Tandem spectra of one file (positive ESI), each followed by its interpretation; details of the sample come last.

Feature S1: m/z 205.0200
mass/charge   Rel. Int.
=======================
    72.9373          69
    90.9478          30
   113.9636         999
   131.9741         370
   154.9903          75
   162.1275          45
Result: Reads as inorganic or metal-containing ion. (p = 0.80). Retention 444 s.

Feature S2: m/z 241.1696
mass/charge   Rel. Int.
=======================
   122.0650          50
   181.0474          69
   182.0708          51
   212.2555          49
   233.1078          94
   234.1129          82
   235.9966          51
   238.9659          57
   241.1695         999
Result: Ion formula probably C16H21N2+. This ion alone may not settle the call. Retention 463 s.

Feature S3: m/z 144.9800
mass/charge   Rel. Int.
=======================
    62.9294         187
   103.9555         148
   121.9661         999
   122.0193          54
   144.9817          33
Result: Reads as inorganic or metal-containing ion. This scan alone may not settle the call. (p = 0.78). Retention 441 s.

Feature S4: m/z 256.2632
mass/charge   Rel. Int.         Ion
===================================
    88.0758         116  C4H10NO+
   102.0912          39  C5H12NO+
   203.2327          29
   253.1557          32
   256.2632         999 C16H34NO+ precursor
Result: Ion C16H34NO+, likely [M+H]+ of C16H33NO; structure open. (p = 0.89). Retention 454 s.
Candidates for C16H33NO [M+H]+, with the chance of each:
4-Dodecylmorpholine, CCCCCCCCCCCCN1CCOCC1: 0.35
Palmitamide, CCCCCCCCCCCCCCCC(N)=O: 0.13
something else: 0.52

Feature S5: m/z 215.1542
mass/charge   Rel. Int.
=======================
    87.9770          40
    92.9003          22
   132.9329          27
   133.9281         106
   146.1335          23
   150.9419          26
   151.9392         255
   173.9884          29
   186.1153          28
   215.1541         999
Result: Reads as inorganic or metal-containing ion. (p = 0.80). Retention 457 s.

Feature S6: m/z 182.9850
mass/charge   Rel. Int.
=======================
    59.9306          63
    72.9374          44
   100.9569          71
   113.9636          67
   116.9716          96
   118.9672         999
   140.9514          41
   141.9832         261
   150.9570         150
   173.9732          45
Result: Reads as inorganic or metal-containing ion. (p = 0.80). Retention 451 s.

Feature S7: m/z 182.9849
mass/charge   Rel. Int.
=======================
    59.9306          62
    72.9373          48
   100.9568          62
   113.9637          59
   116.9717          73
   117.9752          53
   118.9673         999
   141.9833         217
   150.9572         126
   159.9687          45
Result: Reads as inorganic or metal-containing ion. (p = 0.80). Retention 420 s.

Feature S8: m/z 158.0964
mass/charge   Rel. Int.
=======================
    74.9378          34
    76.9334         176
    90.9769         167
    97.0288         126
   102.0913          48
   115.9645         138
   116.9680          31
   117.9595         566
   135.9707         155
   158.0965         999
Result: Reads as inorganic or metal-containing ion. (p = 0.80). Retention 461 s.

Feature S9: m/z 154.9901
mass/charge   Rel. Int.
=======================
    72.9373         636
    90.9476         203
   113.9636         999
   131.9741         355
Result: Reads as inorganic or metal-containing ion. (p = 0.80). Retention 458 s.

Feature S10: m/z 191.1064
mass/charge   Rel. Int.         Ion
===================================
   134.0967          59
   135.0805         137 C9H11O+ (loss of C3H4O)
   145.1011          37 C11H13+ (loss of CH2O2)
   148.1120         358
   149.0239          31
   163.1114         106 C11H15O+ (loss of CO)
   173.0959         132 C12H13O+ (loss of H2O)
   174.1272          38
   176.0827          93 C11H12O2+•
   191.1064         999 C12H15O2+ precursor
Result: Ion C12H15O2+, likely [M+H]+ of C12H14O2; structure open. (p = 0.87). Retention 457 s.
Candidates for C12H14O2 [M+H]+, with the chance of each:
5-methoxy-2,6-dimethyl-2,3-dihydroinden-1-one, COc1cc2c(cc1C)C(=O)C(C)C2: 0.05
Cc1cc2c(c(C)c1O)C(=O)C(C)C2 (in silico): 0.03
7-hydroxy-2,4,6-trimethyl-2,3-dihydroinden-1-one, Cc1cc(C)c2c(c1O)C(=O)C(C)C2: 0.03
something else: 0.89

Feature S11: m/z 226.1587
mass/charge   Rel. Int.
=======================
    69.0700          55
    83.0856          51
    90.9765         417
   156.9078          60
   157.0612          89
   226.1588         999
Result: Ion formula probably C16H20N+. Retention 454 s.

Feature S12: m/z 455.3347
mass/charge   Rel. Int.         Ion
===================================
   115.0365         454 C3H8NaO3+
   210.9801          16
   242.8485          15
   256.7840          17
   363.2880          28
   455.3343         999 C24H48NaO6+ precursor
Result: Ion formula probably C24H48NaO6+. (p = 0.84). Retention 419 s.

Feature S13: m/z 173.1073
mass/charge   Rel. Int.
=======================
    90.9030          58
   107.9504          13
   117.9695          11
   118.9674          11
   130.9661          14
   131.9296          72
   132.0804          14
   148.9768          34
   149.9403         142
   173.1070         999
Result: Reads as inorganic or metal-containing ion. (p = 0.80). Retention 431 s.

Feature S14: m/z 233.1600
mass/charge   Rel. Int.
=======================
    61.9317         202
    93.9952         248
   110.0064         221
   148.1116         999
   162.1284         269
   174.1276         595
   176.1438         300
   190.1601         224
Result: No annotation. Retention 442 s.

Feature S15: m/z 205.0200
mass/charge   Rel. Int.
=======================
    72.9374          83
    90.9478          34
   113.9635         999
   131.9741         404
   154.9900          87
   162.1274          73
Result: Reads as inorganic or metal-containing ion. (p = 0.80). Retention 422 s.

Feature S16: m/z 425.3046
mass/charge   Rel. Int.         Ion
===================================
   147.0035          67
   151.0753         999  C9H11O2+
   191.1058         136 C12H15O2+
   353.3090          67
   417.0933          70
   425.3030         134 C28H41O3+ precursor
Result: Ion formula probably C28H41O3+. (p = 0.90). Retention 456 s.

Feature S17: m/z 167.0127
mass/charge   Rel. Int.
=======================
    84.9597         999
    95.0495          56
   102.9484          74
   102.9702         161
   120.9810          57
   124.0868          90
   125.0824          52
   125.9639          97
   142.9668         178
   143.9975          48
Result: Reads as inorganic or metal-containing ion. (p = 0.80). Retention 433 s.

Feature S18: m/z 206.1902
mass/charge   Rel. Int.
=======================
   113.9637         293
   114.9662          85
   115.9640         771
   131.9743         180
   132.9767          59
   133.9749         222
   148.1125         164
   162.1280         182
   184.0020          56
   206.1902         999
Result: Ion formula probably C14H24N+. This ion alone may not settle the call. Retention 439 s.

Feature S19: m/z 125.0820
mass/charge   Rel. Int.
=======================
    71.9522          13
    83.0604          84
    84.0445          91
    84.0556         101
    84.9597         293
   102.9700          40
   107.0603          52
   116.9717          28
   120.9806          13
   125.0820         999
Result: Ion formula probably C5H9N4+. Retention 452 s.

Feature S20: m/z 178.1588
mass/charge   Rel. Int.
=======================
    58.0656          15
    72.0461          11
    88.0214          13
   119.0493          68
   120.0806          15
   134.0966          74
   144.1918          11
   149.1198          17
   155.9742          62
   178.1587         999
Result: Ion formula probably C12H20N+. Retention 453 s.

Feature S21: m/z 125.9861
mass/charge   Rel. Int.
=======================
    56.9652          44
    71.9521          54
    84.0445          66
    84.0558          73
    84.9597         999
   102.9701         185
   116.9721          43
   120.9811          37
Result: Probably not a sample metabolite as such: calcium adduct ion, CaC3H4NO2+. (p = 0.65). Retention 420 s.

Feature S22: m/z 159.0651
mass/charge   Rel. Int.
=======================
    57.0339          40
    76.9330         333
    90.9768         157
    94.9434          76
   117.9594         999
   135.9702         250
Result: Reads as inorganic or metal-containing ion. (p = 0.80). Retention 448 s.

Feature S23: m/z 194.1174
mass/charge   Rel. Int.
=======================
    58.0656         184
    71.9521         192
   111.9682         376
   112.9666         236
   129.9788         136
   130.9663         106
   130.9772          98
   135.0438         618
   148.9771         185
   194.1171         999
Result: Ion C11H16NO2+, likely [M]+ of C11H16NO2; structure open. Retention 447 s.

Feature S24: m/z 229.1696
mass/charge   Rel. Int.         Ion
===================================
    61.0686          23
    86.1097          26
   200.1304          29 C13H16N2+•
   229.1696         999 C15H21N2+ precursor
Result: Ion C15H21N2+, likely [M+H]+ of C15H20N2; structure open. (p = 0.82). Retention 432 s.

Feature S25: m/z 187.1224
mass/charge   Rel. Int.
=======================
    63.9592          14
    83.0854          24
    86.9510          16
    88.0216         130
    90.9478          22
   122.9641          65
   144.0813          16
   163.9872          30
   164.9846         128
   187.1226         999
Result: Small ions: 144.0813 C10H10N+. Retention 444 s.

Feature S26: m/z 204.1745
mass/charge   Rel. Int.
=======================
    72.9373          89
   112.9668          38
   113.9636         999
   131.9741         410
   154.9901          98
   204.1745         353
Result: The ion is C14H22N+. This ion alone may not settle the call. Some main peaks are unassigned, so the spectrum may be mixed. Retention 423 s.

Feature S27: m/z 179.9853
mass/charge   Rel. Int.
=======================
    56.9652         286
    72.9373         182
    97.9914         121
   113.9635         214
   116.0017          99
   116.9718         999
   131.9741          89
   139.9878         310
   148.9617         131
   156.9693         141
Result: Reads as inorganic or metal-containing ion. (p = 0.80). Retention 456 s.

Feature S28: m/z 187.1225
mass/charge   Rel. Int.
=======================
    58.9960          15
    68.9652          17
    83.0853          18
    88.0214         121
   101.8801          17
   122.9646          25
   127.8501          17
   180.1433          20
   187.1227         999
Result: The ion is C12H15N2+. This scan alone may not settle the call. Retention 422 s.

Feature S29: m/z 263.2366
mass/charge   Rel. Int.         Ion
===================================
    67.0545         319     C5H7+
    81.0700         763     C6H9+
    95.0855         689    C7H11+
   109.1013         474    C8H13+
   119.0856         283    C9H11+
   121.1011         362    C9H13+
   123.1168         330    C9H15+
   133.1009         300   C10H13+
   245.2260         555 C18H29+ (loss of H2O)
   263.2365         999 C18H31O+ precursor
Result: The ion is C18H31O+. Likely class: Fatty Acyls. (p = 1.00). Retention 427 s.

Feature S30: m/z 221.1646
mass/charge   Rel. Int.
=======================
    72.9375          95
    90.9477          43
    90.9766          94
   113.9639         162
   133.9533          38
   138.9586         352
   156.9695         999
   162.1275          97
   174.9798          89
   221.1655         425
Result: Reads as inorganic or metal-containing ion. (p = 0.80). Retention 426 s.

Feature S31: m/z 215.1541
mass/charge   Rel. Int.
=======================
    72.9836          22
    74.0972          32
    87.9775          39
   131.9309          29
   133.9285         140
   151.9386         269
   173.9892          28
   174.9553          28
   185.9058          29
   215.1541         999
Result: Reads as inorganic or metal-containing ion. (p = 0.80). Retention 435 s.

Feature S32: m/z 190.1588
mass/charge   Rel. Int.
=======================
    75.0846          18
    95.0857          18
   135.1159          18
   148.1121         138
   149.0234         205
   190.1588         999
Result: Ion formula probably C13H20N+. Retention 432 s.

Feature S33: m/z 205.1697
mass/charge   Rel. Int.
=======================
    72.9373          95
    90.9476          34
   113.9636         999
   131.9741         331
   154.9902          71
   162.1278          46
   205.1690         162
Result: Ion formula probably C13H21N2+. The call may need more than this one scan. Some main peaks are unassigned, so the spectrum may be mixed. Retention 439 s.

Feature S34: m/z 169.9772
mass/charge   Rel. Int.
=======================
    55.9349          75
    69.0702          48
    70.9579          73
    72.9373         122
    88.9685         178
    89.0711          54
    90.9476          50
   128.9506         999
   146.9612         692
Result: Reads as inorganic or metal-containing ion. (p = 0.80). Retention 429 s.

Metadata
Organism or sample type: Rattus
Instrument: Q Exactive
Preparation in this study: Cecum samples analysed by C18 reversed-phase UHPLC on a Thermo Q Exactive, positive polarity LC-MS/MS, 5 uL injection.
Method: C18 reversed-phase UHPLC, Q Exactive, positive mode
Material: cecum
Data set: SEED - Rat Cecum
